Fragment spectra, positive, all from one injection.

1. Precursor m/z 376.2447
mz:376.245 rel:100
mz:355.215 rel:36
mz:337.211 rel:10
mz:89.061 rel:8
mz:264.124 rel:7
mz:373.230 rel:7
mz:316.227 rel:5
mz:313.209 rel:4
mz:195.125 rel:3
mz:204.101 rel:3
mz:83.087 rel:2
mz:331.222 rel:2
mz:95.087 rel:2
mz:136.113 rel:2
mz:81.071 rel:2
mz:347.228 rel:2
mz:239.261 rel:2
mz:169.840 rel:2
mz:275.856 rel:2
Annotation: Small ions: 136.113 C9H14N+, 95.087 C7H11+, 89.061 C4H9O2+, 83.087 C6H11+, 81.071 C6H9+. Possible markers: 89.061 (polyethylene glycol unit). No formula scored well. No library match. Observed at 7.2 min.

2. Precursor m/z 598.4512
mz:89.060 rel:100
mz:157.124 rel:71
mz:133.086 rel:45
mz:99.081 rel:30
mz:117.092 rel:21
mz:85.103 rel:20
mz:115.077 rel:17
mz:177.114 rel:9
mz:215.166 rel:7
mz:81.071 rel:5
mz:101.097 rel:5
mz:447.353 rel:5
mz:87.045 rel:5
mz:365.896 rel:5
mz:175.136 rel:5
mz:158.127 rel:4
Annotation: Tentative composition C30H64NO10+. (p = 0.54). Observed at 6.1 min.
Annotated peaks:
81.071 C6H9+
85.103 C6H13+
87.045 C4H7O2+
89.060 C4H9O2+
99.081 C6H11O+
101.097 C6H13O+
115.077 C6H11O2+
117.092 C6H13O2+
133.086 C6H13O3+
157.124 C9H17O2+
177.114 C8H17O4+
215.166 C12H23O3+
Chance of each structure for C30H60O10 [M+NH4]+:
C=CCOCC(C)OCC(C)OCC(C)OCC(C)OCC(C)OCC(C)OCC(C)OCC(C)OCC(C)O (in silico), p=12%
other, p=88%

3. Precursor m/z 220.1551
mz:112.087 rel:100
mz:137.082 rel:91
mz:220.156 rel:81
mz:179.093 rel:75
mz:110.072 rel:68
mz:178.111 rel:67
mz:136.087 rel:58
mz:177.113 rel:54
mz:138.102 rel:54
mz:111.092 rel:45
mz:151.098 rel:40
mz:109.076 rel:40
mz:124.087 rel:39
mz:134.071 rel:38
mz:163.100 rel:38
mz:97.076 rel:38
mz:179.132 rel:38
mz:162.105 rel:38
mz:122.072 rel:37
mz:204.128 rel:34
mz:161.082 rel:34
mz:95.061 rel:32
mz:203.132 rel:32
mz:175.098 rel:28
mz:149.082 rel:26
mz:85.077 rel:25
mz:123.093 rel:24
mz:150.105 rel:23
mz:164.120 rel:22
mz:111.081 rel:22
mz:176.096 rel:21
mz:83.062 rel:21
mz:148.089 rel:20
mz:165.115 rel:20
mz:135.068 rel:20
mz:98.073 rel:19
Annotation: Tentative composition C11H18N5+. (p = 0.52). Observed at 10.7 min.
Annotated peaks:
83.062 C4H7N2+
85.077 C4H9N2+
95.061 C5H7N2+
97.076 C5H9N2+
98.073 C4H8N3+
109.076 C6H9N2+
110.072 C5H8N3+
111.092 C6H11N2+
112.087 C5H10N3+
122.072 C6H8N3+
123.093 C7H11N2+
124.087 C6H10N3+
134.071 C7H8N3+
135.068 C6H7N4+
136.087 C7H10N3+
137.082 C6H9N4+
138.102 C7H12N3+
148.089 C8H10N3+
149.082 C7H9N4+
150.105 C8H12N3+
151.098 C7H11N4+
161.082 C8H9N4+
163.100 C8H11N4+
164.120 C9H14N3+
165.115 C8H13N4+
175.098 C9H11N4+
178.111 C8H12N5+
220.156 C11H18N5+ (precursor)

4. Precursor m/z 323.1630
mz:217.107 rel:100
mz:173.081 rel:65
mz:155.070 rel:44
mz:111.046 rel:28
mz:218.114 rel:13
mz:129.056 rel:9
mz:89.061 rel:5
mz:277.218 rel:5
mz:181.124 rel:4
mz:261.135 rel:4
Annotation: Small ions: 111.046 C6H7O2+. Formula candidates: C14H28O6P+ (score 0.35, explains 83%). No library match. Observed at 5.8 min.

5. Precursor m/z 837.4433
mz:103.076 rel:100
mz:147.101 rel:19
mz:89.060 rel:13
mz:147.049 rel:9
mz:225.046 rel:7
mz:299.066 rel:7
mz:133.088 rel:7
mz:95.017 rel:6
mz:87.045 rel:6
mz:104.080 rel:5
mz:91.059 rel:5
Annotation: Small ions: 89.060 C4H9O2+, 87.045 C4H7O2+. No formula scored well. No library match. Observed at 9.8 min.

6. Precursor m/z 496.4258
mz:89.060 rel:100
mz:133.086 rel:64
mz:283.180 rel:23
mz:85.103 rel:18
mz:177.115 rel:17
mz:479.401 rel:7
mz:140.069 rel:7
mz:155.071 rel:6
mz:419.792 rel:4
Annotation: Ion C26H58NO7+, likely [M+NH4]+ of C26H54O7; structure open. (p = 0.89). Observed at 7.8 min.
Annotated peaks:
85.103 C6H13+
155.071 C8H11O3+
Chance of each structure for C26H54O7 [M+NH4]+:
3,6,9,12,15,18-Hexaoxadotriacontan-1-ol, CCCCCCCCCCCCCCOCCOCCOCCOCCOCCOCCO, p=30%
CCCCCCCCCCCCC(C)OCCOCCOCCOCCOCCOCCO (in silico), p=7%
other, p=63%

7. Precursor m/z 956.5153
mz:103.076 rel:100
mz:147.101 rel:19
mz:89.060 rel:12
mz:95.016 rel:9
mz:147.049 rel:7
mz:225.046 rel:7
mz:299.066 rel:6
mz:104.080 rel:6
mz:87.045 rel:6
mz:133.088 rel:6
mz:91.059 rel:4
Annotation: Small ions: 89.060 C4H9O2+, 87.045 C4H7O2+. No formula scored well. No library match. Observed at 10.1 min.

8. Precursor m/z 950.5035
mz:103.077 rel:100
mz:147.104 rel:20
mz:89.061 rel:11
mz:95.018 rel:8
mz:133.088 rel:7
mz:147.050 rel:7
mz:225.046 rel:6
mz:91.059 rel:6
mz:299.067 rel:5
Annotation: Small ions: 103.077 C5H11O2+, 89.061 C4H9O2+. No formula scored well. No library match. Observed at 9.9 min.

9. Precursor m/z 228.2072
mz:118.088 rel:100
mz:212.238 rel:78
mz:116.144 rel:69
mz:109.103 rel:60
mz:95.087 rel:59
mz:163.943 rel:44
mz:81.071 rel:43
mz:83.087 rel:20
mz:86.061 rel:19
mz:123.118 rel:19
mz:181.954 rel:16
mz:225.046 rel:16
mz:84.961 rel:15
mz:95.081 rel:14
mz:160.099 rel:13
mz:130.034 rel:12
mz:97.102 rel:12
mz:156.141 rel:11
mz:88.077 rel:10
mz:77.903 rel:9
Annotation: Small ions: 123.118 C9H15+, 116.144 C7H18N+, 109.103 C8H13+, 97.102 C7H13+, 95.087 C7H11+, 88.077 C4H10NO+, 86.061 C4H8NO+, 83.087 C6H11+, 81.071 C6H9+. No formula scored well. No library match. Observed at 3.9 min.

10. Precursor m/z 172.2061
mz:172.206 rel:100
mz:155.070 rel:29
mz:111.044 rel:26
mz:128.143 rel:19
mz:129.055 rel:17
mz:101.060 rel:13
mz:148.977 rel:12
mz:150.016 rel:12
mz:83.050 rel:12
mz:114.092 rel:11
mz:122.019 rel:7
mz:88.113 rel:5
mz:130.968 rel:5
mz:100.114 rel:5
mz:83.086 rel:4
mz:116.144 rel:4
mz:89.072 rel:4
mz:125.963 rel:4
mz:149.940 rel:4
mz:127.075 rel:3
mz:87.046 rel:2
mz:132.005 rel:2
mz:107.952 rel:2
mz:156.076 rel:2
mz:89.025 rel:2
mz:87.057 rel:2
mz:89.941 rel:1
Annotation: Tentative composition C11H26N+. The call may need more than this one scan. Some main peaks are unassigned, so the spectrum may be mixed. Observed at 3.8 min.

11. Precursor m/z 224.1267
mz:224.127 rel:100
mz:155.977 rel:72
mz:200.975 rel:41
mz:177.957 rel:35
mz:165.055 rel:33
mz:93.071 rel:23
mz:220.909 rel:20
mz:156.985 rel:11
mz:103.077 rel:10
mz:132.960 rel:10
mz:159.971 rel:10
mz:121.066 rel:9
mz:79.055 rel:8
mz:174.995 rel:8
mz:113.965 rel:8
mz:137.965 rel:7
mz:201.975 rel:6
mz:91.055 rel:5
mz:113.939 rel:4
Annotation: Tentative composition C12H18NO3+. This scan alone may not settle the call. Some main peaks are unassigned, so the spectrum may be mixed. Observed at 2.7 min.

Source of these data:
Species: Homo sapiens
MS platform: Q Exactive
Preparation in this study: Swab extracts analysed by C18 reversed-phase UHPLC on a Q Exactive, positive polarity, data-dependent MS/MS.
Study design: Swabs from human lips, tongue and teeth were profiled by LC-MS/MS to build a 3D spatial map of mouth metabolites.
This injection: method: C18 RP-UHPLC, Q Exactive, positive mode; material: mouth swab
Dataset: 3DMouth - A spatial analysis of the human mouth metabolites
